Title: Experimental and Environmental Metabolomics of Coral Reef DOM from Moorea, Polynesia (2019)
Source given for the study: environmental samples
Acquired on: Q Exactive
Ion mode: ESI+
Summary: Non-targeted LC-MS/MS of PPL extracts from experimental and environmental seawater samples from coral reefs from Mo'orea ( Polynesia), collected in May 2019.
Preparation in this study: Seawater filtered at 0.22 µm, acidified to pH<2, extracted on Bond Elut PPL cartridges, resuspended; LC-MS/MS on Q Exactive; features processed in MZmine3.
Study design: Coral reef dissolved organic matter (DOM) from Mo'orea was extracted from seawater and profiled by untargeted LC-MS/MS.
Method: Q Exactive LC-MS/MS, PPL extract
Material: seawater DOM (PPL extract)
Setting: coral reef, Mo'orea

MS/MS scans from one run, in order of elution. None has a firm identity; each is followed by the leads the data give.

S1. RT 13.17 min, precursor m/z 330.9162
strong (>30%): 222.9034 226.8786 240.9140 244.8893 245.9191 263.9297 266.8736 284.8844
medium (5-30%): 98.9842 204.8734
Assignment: Reads as inorganic or metal-containing ion.

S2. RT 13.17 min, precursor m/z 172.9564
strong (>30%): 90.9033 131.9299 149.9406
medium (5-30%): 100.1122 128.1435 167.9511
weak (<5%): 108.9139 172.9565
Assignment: Reads as inorganic or metal-containing ion.

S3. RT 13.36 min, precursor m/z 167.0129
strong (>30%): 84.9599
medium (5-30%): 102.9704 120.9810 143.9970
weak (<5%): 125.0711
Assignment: Reads as inorganic or metal-containing ion.
